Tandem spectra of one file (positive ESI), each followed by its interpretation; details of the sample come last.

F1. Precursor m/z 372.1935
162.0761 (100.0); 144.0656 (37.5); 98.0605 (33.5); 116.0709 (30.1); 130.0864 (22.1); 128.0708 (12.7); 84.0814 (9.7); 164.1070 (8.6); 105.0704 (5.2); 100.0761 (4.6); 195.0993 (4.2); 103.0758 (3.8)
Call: Low-mass fragments fit 164.1070 C10H14NO+, 144.0656 C6H10NO3+, 130.0864 C6H12NO2+, 128.0708 C6H10NO2+, 116.0709 C5H10NO2+, 105.0704 C8H9+, 98.0605 C5H8NO+, 84.0814 C5H10N+. Formula candidates: C18H31NO5P+ (score 0.16, explains 94%). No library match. It comes off at 477 s.

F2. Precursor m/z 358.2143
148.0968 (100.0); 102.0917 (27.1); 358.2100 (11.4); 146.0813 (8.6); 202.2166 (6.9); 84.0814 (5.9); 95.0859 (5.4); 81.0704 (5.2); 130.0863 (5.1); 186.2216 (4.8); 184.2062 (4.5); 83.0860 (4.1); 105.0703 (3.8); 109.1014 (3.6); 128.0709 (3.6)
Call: Low-mass fragments fit 148.0968 C6H14NO3+, 146.0813 C6H12NO3+, 130.0863 C6H12NO2+, 102.0917 C5H12NO+, 95.0859 C7H11+, 84.0814 C5H10N+, 81.0704 C6H9+. Formula candidates: C18H33NO4P+ (score 0.17, explains 97%). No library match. It comes off at 482 s.

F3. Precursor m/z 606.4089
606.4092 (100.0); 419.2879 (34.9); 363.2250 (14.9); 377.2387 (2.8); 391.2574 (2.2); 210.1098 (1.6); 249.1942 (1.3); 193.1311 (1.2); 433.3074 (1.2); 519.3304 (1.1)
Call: Tentative composition C31H57N3NaO7+. (p = 0.74). It comes off at 484 s.
Assigned peaks: 391.2574 C20H36N2NaO4+; 419.2879 C22H40N2NaO4+; 606.4092 C31H57N3NaO7+ precursor

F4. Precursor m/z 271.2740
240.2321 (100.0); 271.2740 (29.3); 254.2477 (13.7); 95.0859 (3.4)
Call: Tentatively N-[3-(methylamino)propyl]dodecanamide, CCCCCCCCCCCC(=O)NCCCNC or a related isomer (C16H34N2O, [M+H]+). (p = 0.67). It comes off at 497 s.
Candidates for C16H34N2O [M+H]+, with the chance of each: N-[3-(methylamino)propyl]dodecanamide, CCCCCCCCCCCC(=O)NCCCNC 0.67; other 0.33
Assigned peaks: 240.2321 C15H30NO+; 254.2477 C16H32NO+; 271.2740 C16H35N2O+ precursor

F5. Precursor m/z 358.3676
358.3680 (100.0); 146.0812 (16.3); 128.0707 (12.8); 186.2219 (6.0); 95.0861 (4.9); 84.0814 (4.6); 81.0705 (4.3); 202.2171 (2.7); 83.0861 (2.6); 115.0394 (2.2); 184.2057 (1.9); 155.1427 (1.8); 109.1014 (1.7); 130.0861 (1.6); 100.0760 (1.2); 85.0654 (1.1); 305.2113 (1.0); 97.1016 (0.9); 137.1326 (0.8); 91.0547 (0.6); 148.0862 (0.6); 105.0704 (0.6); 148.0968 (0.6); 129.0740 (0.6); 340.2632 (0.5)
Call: Tentative composition C22H48NO2+. The call may need more than this one scan. It comes off at 508 s.

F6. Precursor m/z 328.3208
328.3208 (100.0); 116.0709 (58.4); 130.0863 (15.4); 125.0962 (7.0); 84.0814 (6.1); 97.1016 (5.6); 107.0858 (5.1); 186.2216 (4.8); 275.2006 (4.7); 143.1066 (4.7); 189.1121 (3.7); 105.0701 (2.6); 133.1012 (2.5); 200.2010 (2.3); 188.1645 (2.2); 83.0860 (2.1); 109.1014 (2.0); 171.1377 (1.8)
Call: Tentative composition C20H42NO2+. (p = 0.89). It comes off at 515 s.
Assigned peaks: 84.0814 C5H10N+; 97.1016 C7H13+; 105.0701 C8H9+; 107.0858 C8H11+; 116.0709 C5H10NO2+; 125.0962 C8H13O+; 130.0863 C6H12NO2+; 133.1012 C10H13+; 143.1066 C8H15O2+; 186.2216 C12H28N+; 328.3208 C20H42NO2+ precursor

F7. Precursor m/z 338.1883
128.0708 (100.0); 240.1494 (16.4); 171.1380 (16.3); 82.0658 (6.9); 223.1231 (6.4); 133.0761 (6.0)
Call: Low-mass fragments fit 133.0761 C8H9N2+, 128.0708 C6H10NO2+, 82.0658 C5H8N+. Formula: undetermined. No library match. It comes off at 516 s.

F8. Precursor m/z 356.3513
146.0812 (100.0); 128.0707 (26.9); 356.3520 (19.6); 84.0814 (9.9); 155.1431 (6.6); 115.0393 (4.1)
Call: Low-mass fragments fit 155.1431 C10H19O+, 146.0812 C6H12NO3+, 128.0707 C6H10NO2+, 84.0814 C5H10N+. Formula: undetermined. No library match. It comes off at 521 s.

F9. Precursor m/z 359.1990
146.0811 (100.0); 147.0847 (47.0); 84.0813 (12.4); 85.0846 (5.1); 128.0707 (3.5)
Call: Low-mass fragments fit 146.0811 C6H12NO3+, 84.0813 C5H10N+. Formula candidates: C17H31N2O4S+ (score 0.21, explains 83%). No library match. It comes off at 530 s.

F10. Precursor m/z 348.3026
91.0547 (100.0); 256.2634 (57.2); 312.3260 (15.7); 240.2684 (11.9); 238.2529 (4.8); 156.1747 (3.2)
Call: Neutral losses: HCl to 312.3260. Low-mass fragments fit 91.0547 C7H7+. Possible markers: 91.0547 (benzyl or tropylium). Formula candidates: C20H43ClNO+ (score 0.10, explains 80%). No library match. It comes off at 536 s.

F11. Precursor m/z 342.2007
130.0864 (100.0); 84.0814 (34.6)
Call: Low-mass fragments fit 130.0864 C6H12NO2+, 84.0814 C5H10N+. Possible markers: 84.0814 (lysine or pipecolate immonium). Formula: undetermined. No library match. It comes off at 546 s.

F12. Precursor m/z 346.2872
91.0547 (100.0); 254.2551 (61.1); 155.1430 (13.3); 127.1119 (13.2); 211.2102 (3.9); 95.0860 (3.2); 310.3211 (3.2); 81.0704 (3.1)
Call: Low-mass fragments fit 155.1430 C10H19O+, 127.1119 C8H15O+, 91.0547 C7H7+. Possible markers: 91.0547 (benzyl or tropylium). Formula: undetermined. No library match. It comes off at 567 s.

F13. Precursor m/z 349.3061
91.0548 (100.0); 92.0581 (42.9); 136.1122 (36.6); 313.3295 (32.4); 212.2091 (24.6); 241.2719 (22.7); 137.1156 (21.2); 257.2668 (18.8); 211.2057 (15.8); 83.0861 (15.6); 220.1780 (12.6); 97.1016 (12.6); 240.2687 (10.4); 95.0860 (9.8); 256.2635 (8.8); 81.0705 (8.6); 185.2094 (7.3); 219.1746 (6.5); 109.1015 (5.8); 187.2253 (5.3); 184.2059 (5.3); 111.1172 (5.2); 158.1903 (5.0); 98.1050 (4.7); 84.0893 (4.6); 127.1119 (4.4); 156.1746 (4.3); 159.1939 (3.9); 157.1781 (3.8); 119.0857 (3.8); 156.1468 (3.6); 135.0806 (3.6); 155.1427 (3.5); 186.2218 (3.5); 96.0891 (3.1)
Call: Neutral losses: HCl to 313.3295. Low-mass fragments fit 136.1122 C9H14N+, 111.1172 C8H15+, 109.1015 C8H13+, 97.1016 C7H13+, 95.0860 C7H11+, 91.0548 C7H7+, 83.0861 C6H11+, 81.0705 C6H9+. Possible markers: 91.0548 (benzyl or tropylium). Formula candidates: C18H41N2O4+ (score 0.31, explains 53%). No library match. It comes off at 576 s.

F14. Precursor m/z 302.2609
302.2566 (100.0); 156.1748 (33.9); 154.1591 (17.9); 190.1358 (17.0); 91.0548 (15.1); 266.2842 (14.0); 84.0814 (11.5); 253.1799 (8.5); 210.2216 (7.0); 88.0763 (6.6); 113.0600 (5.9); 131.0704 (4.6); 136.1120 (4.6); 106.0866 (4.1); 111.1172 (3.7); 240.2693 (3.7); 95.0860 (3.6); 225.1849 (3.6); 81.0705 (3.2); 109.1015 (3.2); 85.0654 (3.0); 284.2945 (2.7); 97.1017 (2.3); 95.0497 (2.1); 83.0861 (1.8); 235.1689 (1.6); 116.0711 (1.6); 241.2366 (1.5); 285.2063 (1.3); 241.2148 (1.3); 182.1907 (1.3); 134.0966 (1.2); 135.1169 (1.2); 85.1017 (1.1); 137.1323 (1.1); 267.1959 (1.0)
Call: Neutral losses: HCl to 266.2842. Low-mass fragments fit 156.1748 C10H22N+, 154.1591 C10H20N+, 136.1120 C9H14N+, 111.1172 C8H15+, 109.1015 C8H13+, 97.1017 C7H13+, 95.0860 C7H11+, 95.0497 C6H7O+, 91.0548 C7H7+, 88.0763 C4H10NO+, 85.0654 C5H9O+, 84.0814 C5H10N+, 83.0861 C6H11+, 81.0705 C6H9+. Possible markers: 91.0548 (benzyl or tropylium), 84.0814 (lysine or pipecolate immonium). Formula: undetermined. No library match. It comes off at 578 s.

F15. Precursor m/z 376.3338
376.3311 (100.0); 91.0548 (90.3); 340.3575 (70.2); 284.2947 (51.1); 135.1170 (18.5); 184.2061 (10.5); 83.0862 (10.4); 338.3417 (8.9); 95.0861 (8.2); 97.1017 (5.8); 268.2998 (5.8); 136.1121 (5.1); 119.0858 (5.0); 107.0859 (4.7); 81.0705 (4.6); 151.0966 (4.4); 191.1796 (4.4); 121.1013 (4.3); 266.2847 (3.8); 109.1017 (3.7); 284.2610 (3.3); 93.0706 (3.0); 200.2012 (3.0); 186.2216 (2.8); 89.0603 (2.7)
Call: Neutral losses: HCl to 340.3575. Low-mass fragments fit 136.1121 C9H14N+, 135.1170 C10H15+, 119.0858 C9H11+, 107.0859 C8H11+, 97.1017 C7H13+, 95.0861 C7H11+, 91.0548 C7H7+, 83.0862 C6H11+, 81.0705 C6H9+. Possible markers: 91.0548 (benzyl or tropylium). Formula: undetermined. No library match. It comes off at 579 s.

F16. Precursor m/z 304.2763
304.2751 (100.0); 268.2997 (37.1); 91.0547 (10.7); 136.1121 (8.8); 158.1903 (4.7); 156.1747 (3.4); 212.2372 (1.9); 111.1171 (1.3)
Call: Neutral losses: HCl to 268.2997. Low-mass fragments fit 158.1903 C10H24N+, 156.1747 C10H22N+, 136.1121 C9H14N+, 91.0547 C7H7+. Possible markers: 91.0547 (benzyl or tropylium). Formula: undetermined. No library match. It comes off at 583 s.

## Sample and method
Source given for the study: environmental samples
MS platform: Q Exactive
Study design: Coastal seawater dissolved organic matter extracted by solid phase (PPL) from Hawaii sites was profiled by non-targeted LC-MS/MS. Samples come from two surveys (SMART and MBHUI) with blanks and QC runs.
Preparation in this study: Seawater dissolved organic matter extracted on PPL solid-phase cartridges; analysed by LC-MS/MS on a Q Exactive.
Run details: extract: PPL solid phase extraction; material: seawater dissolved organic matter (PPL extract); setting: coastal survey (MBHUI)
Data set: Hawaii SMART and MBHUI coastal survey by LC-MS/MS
